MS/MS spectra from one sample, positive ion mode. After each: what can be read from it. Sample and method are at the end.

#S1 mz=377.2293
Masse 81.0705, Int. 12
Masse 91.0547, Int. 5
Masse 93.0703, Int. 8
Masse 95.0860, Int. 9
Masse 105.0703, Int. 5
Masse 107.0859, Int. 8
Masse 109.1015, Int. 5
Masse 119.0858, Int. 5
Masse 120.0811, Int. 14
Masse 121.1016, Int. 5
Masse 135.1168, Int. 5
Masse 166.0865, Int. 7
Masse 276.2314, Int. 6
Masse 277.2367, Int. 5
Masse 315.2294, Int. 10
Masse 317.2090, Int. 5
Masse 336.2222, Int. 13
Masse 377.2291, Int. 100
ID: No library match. Formula: undetermined. Mass differences fit C2H4O2 to 317.2090. Low-mass fragments fit 120.0811 C8H10N+, 107.0859 C8H11+, 95.0860 C7H11+. Possible markers: 120.0811 (phenylalanine immonium). RT = 687 s

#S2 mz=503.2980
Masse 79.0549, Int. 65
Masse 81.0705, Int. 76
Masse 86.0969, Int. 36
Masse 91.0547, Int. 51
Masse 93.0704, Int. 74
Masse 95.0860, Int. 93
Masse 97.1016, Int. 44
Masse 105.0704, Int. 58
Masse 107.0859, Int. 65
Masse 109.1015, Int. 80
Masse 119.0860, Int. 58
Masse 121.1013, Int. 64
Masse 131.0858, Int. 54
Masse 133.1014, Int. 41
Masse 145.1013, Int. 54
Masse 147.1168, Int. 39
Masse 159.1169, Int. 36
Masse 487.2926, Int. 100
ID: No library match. Formula: undetermined. Low-mass fragments fit 109.1015 C8H13+, 95.0860 C7H11+, 93.0704 C7H9+. RT = 687 s

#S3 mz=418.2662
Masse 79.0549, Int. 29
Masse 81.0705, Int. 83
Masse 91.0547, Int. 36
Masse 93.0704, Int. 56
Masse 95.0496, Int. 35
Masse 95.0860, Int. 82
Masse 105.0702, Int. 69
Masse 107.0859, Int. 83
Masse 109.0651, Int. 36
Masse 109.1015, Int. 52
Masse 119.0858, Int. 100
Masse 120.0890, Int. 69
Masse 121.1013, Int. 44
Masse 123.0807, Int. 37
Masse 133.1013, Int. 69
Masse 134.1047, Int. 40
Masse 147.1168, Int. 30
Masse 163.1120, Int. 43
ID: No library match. Formula: undetermined. Low-mass fragments fit 119.0858 C9H11+, 107.0859 C8H11+, 95.0860 C7H11+. RT = 687 s

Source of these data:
Organism: Streptomyces clavuligerus
Strain: ATCC 27064
Genotype: wild type
Dataset: Streptomyces clavuligerus Lab
